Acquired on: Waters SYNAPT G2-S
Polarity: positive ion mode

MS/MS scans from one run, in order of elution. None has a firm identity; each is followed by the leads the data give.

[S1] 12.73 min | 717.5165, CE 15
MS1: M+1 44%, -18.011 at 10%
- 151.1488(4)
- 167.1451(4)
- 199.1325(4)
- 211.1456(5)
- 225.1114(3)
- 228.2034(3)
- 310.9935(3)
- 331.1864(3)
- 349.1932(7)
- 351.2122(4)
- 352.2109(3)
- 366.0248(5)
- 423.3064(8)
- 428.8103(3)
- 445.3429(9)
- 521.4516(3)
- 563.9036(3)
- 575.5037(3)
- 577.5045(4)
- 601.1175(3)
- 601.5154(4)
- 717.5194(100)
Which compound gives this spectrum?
Ranked ion formulas (unconfirmed): C38H74N2O8P+, score 0.12; C40H69N4O7+, score 0.08.

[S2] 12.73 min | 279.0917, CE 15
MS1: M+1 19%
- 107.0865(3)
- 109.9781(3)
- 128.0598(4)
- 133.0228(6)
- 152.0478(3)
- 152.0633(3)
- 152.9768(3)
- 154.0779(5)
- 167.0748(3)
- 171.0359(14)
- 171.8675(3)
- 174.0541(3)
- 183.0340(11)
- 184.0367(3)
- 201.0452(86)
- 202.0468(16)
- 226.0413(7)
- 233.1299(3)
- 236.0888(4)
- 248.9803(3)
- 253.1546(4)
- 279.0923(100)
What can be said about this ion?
[M+H]+ of C18H15OP; best candidate, uncertain: Triphenylphosphine oxide, O=P(c1ccccc1)(c1ccccc1)c1ccccc1. Class: Benzene and substituted derivatives. This scan alone may not settle the call. Estimated probability 0.57.
Chance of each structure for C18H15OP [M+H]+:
- Triphenylphosphine oxide, O=P(c1ccccc1)(c1ccccc1)c1ccccc1, p=57%
- not listed, p=43%
Peak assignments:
- 279.0923 precursor
- 201.0452 C12H10OP+ (loss of C6H6)

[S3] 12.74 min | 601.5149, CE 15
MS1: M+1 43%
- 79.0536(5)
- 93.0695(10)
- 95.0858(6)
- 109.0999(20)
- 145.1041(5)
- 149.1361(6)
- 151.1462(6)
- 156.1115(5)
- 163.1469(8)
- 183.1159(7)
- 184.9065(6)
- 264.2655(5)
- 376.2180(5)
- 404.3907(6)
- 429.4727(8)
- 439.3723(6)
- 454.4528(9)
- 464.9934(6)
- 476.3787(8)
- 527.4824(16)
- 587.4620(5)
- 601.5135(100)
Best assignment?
Tentative composition C37H70NaO4+. Estimated probability 0.57.
Chance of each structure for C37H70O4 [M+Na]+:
- tonkinelin, CCCCCCCCCCCCCCCCC(O)C(O)CCCCCCCCCCCCCCC1=CC(C)OC1=O, p=46%
- not listed, p=54%
Peak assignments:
- 601.5135 precursor
- 183.1159 C14H15+
- 95.0858 C7H11+
- 93.0695 C7H9+
- 79.0536 C6H7+

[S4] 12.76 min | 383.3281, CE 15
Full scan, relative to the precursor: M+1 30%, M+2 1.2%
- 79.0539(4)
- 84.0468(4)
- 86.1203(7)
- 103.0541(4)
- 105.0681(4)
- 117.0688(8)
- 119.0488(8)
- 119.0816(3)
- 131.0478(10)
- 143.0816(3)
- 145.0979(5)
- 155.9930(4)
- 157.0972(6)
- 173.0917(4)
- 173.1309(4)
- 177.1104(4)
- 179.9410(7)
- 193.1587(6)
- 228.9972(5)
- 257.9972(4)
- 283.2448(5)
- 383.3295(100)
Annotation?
Composition C27H43O+; not identified further. This scan alone may not settle the call.

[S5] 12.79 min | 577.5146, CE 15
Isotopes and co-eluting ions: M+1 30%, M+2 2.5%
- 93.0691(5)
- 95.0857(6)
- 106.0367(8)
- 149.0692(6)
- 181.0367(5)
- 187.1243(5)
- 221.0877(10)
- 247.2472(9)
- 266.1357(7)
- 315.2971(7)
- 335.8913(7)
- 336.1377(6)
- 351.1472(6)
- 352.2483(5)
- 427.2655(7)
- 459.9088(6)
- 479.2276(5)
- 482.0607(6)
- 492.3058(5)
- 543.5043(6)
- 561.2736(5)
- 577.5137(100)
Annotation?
Tentative composition C37H69O4+. This scan alone may not settle the call.

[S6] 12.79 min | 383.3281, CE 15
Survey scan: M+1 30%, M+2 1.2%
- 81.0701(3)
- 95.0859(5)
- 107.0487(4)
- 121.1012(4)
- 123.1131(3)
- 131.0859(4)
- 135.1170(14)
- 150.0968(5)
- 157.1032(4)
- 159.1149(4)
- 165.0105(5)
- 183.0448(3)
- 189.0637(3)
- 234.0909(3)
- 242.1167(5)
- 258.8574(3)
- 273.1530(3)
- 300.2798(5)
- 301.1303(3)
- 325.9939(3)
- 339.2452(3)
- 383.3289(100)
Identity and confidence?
Composition C27H43O+; not identified further. This scan alone may not settle the call.

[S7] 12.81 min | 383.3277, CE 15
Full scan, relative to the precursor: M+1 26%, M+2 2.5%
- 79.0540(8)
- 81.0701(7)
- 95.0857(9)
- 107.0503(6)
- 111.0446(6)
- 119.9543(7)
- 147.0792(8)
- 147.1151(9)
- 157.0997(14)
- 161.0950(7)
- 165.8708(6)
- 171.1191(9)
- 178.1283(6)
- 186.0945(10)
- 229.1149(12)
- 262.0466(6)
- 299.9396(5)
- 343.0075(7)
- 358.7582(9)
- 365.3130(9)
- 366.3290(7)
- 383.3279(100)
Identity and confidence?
Composition C27H43O+; not identified further. This scan alone may not settle the call.

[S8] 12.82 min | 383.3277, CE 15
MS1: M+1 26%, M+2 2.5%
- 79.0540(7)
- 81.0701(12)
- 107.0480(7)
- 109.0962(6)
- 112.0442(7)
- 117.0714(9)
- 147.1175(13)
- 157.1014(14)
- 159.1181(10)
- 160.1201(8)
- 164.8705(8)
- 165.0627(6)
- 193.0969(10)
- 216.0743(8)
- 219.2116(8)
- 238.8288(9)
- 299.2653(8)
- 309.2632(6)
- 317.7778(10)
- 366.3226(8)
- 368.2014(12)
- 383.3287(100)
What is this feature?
Composition C27H43O+; not identified further. This scan alone may not settle the call.

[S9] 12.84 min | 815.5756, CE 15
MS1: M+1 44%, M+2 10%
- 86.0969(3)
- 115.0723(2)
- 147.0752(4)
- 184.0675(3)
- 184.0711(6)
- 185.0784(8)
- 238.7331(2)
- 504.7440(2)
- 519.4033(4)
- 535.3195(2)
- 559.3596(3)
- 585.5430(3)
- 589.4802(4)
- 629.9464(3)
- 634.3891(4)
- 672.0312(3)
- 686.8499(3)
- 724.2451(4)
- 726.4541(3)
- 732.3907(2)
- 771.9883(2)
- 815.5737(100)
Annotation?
No annotation.

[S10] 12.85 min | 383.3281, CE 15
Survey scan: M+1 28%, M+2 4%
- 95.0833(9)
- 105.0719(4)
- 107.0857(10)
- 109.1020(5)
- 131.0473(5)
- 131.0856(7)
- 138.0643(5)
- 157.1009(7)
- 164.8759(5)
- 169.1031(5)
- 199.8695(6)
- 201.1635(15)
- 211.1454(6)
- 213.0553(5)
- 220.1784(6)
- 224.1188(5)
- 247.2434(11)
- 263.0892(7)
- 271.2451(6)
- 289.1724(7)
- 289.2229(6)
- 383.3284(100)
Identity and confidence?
Composition C27H43O+; not identified further. This scan alone may not settle the call.

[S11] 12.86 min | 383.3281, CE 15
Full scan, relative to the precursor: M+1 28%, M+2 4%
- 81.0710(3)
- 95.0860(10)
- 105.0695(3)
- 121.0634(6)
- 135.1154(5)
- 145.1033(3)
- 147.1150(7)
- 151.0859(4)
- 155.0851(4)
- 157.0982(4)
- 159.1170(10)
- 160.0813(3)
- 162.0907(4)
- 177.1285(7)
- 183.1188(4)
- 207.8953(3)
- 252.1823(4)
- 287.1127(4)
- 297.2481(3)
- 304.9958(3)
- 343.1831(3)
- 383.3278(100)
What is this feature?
Composition C27H43O+; not identified further. This scan alone may not settle the call.

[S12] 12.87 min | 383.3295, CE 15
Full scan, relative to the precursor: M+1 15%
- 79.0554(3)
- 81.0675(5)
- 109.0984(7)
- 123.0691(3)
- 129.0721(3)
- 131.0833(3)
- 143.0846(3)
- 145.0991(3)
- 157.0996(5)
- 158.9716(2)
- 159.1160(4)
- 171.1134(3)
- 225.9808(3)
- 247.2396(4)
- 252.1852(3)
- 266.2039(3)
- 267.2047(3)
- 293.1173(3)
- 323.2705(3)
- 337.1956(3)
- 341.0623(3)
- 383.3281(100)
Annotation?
Composition C27H43O+; not identified further. This scan alone may not settle the call.

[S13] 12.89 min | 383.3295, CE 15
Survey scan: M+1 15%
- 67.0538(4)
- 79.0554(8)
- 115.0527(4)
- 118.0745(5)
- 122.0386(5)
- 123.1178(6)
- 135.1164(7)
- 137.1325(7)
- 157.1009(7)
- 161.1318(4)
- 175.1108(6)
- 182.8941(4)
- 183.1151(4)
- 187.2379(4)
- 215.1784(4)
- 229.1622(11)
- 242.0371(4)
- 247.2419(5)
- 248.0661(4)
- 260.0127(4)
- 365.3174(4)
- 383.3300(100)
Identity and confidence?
Composition C27H43O+; not identified further. This scan alone may not settle the call. Estimated probability 0.98.
Chance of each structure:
- alfacalcidol, C=C1C(=CC=C2CCCC3(C)C2CCC3C(C)CCCC(C)C)CC(O)CC1O as [M+H-H2O]+, p=33%
- C=C1CC(O)C(O)CC1=CC=C1CCCC2(C)C1CCC2C(C)CCCC(C)C as [M+H-H2O]+, p=6%
- 7-Oxocholesterol, CC(C)CCCC(C)C1CCC2C3C(=O)C=C4CC(O)CCC4(C)C3CCC12C as [M+H-H2O]+, p=6%
- CC(C)CCCC(C)C1CCC2C3C(C=O)=C4C=CCCC4(C)C3CCC12C as [M+H]+, p=5%
- C=C1CCC(O)(O)CC1=CC=C1CCCC2(C)C1CCC2C(C)CCCC(C)C as [M+H-H2O]+, p=4%
- not listed, p=46%
Peak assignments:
- 383.3300 precursor
- 365.3174 C27H41+ (loss of H2O)
- 247.2419 C18H31+ (loss of C9H12O)
- 215.1784 C16H23+ (loss of C11H20O)
- 183.1151 C14H15+
- 175.1108 C12H15O+
- 161.1318 C12H17+
- 157.1009 C12H13+
- 137.1325 C10H17+
- 135.1164 C10H15+
- 123.1178 C9H15+
- 115.0527 C9H7+
- 79.0554 C6H7+
- 67.0538 C5H7+

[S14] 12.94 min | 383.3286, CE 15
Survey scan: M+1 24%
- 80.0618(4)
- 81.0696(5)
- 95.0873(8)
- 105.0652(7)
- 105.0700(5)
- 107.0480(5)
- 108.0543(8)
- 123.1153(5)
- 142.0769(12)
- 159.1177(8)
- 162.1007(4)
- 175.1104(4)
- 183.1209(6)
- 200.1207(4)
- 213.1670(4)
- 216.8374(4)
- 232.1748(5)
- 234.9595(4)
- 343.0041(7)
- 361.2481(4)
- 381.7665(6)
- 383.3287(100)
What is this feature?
No confident match or formula.

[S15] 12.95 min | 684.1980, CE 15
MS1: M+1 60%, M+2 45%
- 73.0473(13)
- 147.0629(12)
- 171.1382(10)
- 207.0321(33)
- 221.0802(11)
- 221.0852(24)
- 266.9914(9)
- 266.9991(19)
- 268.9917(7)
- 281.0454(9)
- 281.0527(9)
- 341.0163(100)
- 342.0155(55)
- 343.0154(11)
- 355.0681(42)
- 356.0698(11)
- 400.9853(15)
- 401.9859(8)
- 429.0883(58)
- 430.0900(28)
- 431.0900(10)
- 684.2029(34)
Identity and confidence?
Reads as siloxane background ion. This scan alone may not settle the call. Estimated probability 0.93.
